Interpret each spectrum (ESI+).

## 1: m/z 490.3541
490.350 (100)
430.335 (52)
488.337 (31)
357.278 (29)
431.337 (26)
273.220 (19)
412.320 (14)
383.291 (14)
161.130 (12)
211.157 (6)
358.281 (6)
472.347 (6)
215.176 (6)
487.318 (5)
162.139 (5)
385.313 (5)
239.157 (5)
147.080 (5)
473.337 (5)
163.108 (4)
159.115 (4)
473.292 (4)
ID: Tentative composition C29H48NO5+. A better scan would help confirm this. (p = 0.89). Retention time: 4.4 min.
Annotated peaks: 147.080 = C10H11O+ | 159.115 = C12H15+ | 161.130 = C12H17+ | 215.176 = C16H23+ | 273.220 = C19H29O+ | 357.278 = C24H37O2+ | 383.291 = C26H39O2+ | 412.320 = C27H42NO2+ loss of C2H6O3 | 490.350 = C29H48NO5+ (precursor)

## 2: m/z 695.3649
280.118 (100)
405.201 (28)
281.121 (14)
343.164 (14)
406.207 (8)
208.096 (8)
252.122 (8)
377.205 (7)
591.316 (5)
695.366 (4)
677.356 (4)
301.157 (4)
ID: Candidate ion formulas, none certain: C42H51N2O7+ (100% of fragment height); C37H51N4O9+ (100% of fragment height). Retention time: 4.4 min.

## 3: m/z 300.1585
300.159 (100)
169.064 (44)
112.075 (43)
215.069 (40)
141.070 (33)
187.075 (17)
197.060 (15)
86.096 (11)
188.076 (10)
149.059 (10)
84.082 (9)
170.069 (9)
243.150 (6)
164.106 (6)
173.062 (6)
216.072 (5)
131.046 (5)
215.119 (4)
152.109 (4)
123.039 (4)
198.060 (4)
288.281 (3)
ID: Tentatively O=C(C=CC=CC=Cc1ccc(O)c(O)c1)N1CCCCC1 (C18H21NO3, [M+H]+). (p = 0.64). Retention time: 4.4 min.
Candidates for C18H21NO3 [M+H]+, with the chance of each: 0.64 O=C(C=CC=CC=Cc1ccc(O)c(O)c1)N1CCCCC1 | 0.36 other
Annotated peaks: 84.082 = C5H10N+ | 86.096 = C5H12N+ | 112.075 = C6H10NO+ | 141.070 = C11H9+ | 149.059 = C9H9O2+ | 164.106 = C10H14NO+ | 169.064 = C12H9O+ | 187.075 = C12H11O2+ | 197.060 = C13H9O2+ | 215.069 = C13H11O3+ loss of C5H11N | 300.159 = C18H22NO3+ (precursor)

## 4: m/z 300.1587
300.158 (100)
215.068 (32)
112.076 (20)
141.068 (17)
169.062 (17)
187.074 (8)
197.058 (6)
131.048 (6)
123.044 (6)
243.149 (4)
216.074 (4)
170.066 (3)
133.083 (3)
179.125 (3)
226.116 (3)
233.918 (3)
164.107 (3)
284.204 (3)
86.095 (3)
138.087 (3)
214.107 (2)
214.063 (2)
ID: C18H22NO3+; most likely C18H21NO3 as [M+H]+. No structure assigned. (p = 0.78). Retention time: 4.4 min.
Candidates for C18H21NO3 [M+H]+, with the chance of each: 0.15 O=C(C=CC=CC=Cc1ccc(O)c(O)c1)N1CCCCC1 | 0.04 O=c1oc2c(CN3CCCCC3)c(O)ccc2c2c1CCC2 | 0.04 O=C(c1coc2ccc(O)c(CN3CCCCC3)c12)C1CC1 | 0.77 other
Annotated peaks: 86.095 = C5H12N+ | 112.076 = C6H10NO+ | 123.044 = C7H7O2+ | 131.048 = C9H7O+ | 141.068 = C11H9+ | 164.107 = C10H14NO+ | 169.062 = C12H9O+ | 187.074 = C12H11O2+ | 197.058 = C13H9O2+ | 215.068 = C13H11O3+ loss of C5H11N | 300.158 = C18H22NO3+ (precursor)

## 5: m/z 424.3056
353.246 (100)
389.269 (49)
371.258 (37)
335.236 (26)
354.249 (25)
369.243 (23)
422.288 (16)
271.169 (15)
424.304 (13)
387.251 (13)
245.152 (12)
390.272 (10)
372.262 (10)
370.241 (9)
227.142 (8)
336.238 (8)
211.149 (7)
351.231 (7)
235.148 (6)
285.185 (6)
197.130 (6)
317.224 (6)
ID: Likely 7-Ketodeoxycholic acid, CC(CCC(=O)O)C1CCC2C3C(=O)CC4CC(O)CCC4(C)C3CC(O)C12C or a close isomer (C24H38O5, [M+NH4]+). Likely class: Steroids and steroid derivatives. (p = 0.81). Retention time: 4.5 min.
Candidates for C24H38O5 [M+NH4]+, with the chance of each: 0.45 7-Ketodeoxycholic acid, CC(CCC(=O)O)C1CCC2C3C(=O)CC4CC(O)CCC4(C)C3CC(O)C12C | 0.55 other
Annotated peaks: 197.130 = C15H17+ | 211.149 = C16H19+ | 227.142 = C16H19O+ | 335.236 = C24H31O+ loss of H11NO4 | 353.246 = C24H33O2+ loss of H9NO3 | 371.258 = C24H35O3+ loss of 2 H2O + NH3 | 389.269 = C24H37O4+ loss of H2O + NH3 | 424.304 = C24H42NO5+ (precursor)

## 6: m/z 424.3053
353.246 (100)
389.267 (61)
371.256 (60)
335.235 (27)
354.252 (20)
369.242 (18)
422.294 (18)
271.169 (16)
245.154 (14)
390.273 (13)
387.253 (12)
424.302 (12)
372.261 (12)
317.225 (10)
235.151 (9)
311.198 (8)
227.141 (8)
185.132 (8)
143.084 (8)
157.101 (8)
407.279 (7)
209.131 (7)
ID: Tentatively 3-alpha-7-beta-12-keto, CC(CCC(=O)O)C1CCC2C3C(O)CC4CC(O)CCC4(C)C3CC(=O)C12C (C24H38O5, [M+NH4]+). Likely class: Steroids and steroid derivatives. (p = 0.50). Retention time: 4.5 min.
Candidates for C24H38O5 [M+NH4]+, with the chance of each: 0.50 3-alpha-7-beta-12-keto, CC(CCC(=O)O)C1CCC2C3C(O)CC4CC(O)CCC4(C)C3CC(=O)C12C | 0.04 CC(CCC(=O)O)C1CCC2C3CC(O)C4CC(O)CCC4(C)C3CC(=O)C12C | 0.46 other
Annotated peaks: 143.084 = C11H11+ | 157.101 = C12H13+ | 185.132 = C14H17+ | 209.131 = C16H17+ | 227.141 = C16H19O+ | 235.151 = C11H23O5+ | 311.198 = C21H27O2+ | 335.235 = C24H31O+ loss of H11NO4 | 353.246 = C24H33O2+ loss of H9NO3 | 371.256 = C24H35O3+ loss of 2 H2O + NH3 | 389.267 = C24H37O4+ loss of H2O + NH3 | 407.279 = C24H39O5+ loss of NH3 | 424.302 = C24H42NO5+ (precursor)

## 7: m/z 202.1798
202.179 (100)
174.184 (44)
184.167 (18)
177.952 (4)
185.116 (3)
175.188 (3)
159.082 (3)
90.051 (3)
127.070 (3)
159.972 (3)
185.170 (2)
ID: C11H24NO2+; most likely C11H23NO2 as [M+H]+. No structure assigned. A better scan would help confirm this. (p = 0.90). Retention time: 4.5 min.
Annotated peaks: 174.184 = C10H24NO+ loss of CO | 184.167 = C11H22NO+ loss of H2O | 202.179 = C11H24NO2+ (precursor)

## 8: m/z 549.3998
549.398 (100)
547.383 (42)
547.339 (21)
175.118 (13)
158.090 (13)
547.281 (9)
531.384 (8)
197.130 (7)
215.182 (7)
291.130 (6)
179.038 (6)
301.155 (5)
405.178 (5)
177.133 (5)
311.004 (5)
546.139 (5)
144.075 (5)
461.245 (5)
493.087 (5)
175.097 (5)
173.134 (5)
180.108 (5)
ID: Losses from the precursor: H2O to 531.384. Retention time: 4.5 min.

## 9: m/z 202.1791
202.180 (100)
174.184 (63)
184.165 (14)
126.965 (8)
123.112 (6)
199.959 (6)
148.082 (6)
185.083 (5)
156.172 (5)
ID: C11H24NO2+; most likely C11H23NO2 as [M+H]+. No structure assigned. A better scan would help confirm this. (p = 0.88). Retention time: 4.5 min.
Annotated peaks: 174.184 = C10H24NO+ loss of CO | 202.180 = C11H24NO2+ (precursor)

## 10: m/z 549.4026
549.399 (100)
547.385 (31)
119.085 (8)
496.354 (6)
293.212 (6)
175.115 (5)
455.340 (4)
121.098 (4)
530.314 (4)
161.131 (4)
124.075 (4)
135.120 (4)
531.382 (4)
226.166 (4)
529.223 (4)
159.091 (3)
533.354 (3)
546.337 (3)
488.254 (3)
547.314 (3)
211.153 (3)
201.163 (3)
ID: Small ions: 119.085 C9H11+. Retention time: 4.5 min.

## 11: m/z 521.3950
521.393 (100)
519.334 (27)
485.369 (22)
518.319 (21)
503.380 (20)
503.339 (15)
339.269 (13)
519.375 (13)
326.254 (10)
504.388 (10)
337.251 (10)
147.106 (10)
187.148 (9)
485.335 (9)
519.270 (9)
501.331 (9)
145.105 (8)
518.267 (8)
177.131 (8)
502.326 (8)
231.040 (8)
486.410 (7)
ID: Ion formula C30H53N2O5+; adduct and structure open. A better scan would help confirm this. Retention time: 4.6 min.

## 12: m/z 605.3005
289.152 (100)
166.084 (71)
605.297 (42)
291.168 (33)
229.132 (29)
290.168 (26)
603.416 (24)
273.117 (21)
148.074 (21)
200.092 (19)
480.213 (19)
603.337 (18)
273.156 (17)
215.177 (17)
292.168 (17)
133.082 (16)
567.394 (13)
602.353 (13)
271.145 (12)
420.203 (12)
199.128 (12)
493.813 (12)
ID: Tentative composition C33H41N4O7+. A better scan would help confirm this. (p = 0.78). Retention time: 4.6 min.
Annotated peaks: 148.074 = C9H10NO+ | 200.092 = C9H14NO4+ | 215.177 = C16H23+ | 229.132 = C14H17N2O+ | 273.117 = C10H17N4O5+ | 290.168 = C12H24N3O5+ | 291.168 = C16H23N2O3+ | 292.168 = C20H22NO+ | 605.297 = C33H41N4O7+ (precursor)

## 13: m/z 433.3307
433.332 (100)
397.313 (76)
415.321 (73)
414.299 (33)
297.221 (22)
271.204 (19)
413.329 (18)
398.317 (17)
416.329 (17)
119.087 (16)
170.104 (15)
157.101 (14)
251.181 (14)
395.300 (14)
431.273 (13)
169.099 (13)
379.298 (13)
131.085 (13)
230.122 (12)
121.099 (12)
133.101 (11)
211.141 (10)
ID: Ion formula C27H45O4+; adduct and structure open. Retention time: 4.6 min.

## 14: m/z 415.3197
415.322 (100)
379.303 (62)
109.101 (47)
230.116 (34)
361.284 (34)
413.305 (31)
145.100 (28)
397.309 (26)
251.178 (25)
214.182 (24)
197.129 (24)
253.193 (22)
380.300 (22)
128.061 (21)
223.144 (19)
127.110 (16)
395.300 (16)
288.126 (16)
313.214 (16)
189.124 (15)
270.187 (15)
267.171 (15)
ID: Tentative composition C27H43O3+. Retention time: 4.6 min.

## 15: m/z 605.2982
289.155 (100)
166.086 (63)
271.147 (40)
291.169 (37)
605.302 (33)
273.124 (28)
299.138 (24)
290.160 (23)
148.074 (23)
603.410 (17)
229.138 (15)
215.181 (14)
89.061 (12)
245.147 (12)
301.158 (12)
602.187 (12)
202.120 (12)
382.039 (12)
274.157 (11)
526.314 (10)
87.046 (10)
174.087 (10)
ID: C33H41N4O7+; most likely C33H40N4O7 as [M+H]+. No structure assigned. A better scan would help confirm this. (p = 0.72). Retention time: 4.6 min.
Annotated peaks: 148.074 = C9H10NO+ | 166.086 = C9H12NO2+ | 174.087 = C6H12N3O3+ | 245.147 = C11H21N2O4+ | 274.157 = C20H20N+ | 291.169 = C16H23N2O3+ | 301.158 = C22H21O+

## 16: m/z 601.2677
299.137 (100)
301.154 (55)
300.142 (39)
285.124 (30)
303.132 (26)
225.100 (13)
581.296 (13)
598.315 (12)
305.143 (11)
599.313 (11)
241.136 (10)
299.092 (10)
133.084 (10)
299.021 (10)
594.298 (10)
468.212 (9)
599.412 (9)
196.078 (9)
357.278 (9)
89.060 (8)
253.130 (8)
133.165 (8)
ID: Tentative composition C33H37N4O7+. A better scan would help confirm this. (p = 0.71). Retention time: 4.7 min.
Annotated peaks: 225.100 = C14H13N2O+ | 241.136 = C8H21N2O6+ | 299.137 = C17H19N2O3+ | 303.132 = C16H19N2O4+ | 305.143 = C11H21N4O6+

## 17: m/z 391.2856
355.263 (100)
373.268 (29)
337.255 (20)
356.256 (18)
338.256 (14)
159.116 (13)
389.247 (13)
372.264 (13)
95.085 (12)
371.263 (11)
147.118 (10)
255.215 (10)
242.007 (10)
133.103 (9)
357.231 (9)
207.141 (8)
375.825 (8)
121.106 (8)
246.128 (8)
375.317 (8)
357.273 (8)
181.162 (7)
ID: Tentative composition C24H39O4+. Likely class: Steroids and steroid derivatives. (p = 0.84). Retention time: 4.7 min.
Annotated peaks: 95.085 = C7H11+ | 159.116 = C12H15+ | 355.263 = C24H35O2+ loss of 2 H2O | 373.268 = C24H37O3+ loss of H2O

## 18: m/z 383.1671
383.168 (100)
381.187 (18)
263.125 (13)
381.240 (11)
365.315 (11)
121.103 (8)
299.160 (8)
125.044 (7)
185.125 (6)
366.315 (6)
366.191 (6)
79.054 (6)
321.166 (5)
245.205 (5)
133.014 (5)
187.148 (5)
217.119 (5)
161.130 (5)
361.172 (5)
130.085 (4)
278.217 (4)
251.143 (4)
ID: Tentative composition C17H28NaO8+. A better scan would help confirm this. Retention time: 4.7 min.

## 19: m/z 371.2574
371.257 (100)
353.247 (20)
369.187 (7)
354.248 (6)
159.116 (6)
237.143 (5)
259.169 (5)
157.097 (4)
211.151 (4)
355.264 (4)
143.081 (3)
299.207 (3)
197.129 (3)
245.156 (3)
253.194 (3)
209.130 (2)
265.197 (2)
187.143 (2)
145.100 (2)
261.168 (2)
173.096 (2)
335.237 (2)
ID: Ion formula C24H35O3+; adduct and structure open. Retention time: 4.7 min.

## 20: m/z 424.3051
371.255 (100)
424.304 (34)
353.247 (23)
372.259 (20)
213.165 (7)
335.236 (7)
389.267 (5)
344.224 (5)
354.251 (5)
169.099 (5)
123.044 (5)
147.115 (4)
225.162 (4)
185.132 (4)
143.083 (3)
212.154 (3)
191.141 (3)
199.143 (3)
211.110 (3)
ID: C24H42NO5+; most likely C24H38O5 as [M+NH4]+. No structure assigned. Likely class: Steroids and steroid derivatives. (p = 0.86). Retention time: 4.7 min.
Candidates for C24H38O5 [M+NH4]+, with the chance of each: 0.30 7-Ketodeoxycholic acid, CC(CCC(=O)O)C1CCC2C3C(=O)CC4CC(O)CCC4(C)C3CC(O)C12C | 0.06 3alpha,9alpha-Dihydroxy-11-oxo-5beta-cholan-24-oic Acid, CC(CCC(=O)O)C1CCC2C3CCC4CC(O)CCC4(C)C3(O)C(=O)CC12C | 0.64 other
Annotated peaks: 123.044 = C7H7O2+ | 169.099 = C13H13+ | 213.165 = C16H21+ | 335.236 = C24H31O+ loss of H11NO4 | 344.224 = C21H30NO3+ loss of C3H12O2 | 353.247 = C24H33O2+ loss of H9NO3 | 371.255 = C24H35O3+ loss of 2 H2O + NH3 | 389.267 = C24H37O4+ loss of H2O + NH3 | 424.304 = C24H42NO5+ (precursor)

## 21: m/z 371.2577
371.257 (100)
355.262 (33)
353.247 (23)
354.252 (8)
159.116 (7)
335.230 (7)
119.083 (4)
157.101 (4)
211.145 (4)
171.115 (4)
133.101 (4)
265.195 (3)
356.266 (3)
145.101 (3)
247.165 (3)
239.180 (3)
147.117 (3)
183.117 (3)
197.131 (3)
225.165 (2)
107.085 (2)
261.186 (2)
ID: Ion formula C24H35O3+; adduct and structure open. Likely class: Steroids and steroid derivatives. (p = 1.00). Retention time: 4.8 min.
Annotated peaks: 107.085 = C8H11+ | 119.083 = C9H11+ | 133.101 = C10H13+ | 145.101 = C11H13+ | 147.117 = C11H15+ | 157.101 = C12H13+ | 159.116 = C12H15+ | 171.115 = C13H15+ | 183.117 = C14H15+ | 197.131 = C15H17+ | 211.145 = C16H19+ | 239.180 = C18H23+ | 247.165 = C16H23O2+ | 261.186 = C17H25O2+ | 265.195 = C20H25+ | 353.247 = C24H33O2+ loss of H2O | 371.257 = C24H35O3+ (precursor)

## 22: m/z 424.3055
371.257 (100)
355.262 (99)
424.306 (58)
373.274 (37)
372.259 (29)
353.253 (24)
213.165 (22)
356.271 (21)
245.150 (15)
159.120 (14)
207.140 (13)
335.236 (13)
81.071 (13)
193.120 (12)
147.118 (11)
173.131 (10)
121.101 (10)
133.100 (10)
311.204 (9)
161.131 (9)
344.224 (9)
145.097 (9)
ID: Ion formula C24H42NO5+; adduct and structure open. A better scan would help confirm this. Retention time: 4.8 min.

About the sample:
Organism or sample type: Homo sapiens
Acquired on: maXis
Study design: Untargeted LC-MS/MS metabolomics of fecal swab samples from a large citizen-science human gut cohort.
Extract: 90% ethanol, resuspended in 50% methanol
Clinical group: unhealthy (not otherwise specified)
Material: feces
Dataset: AmericanGut3K dataset
Tags: Fecal
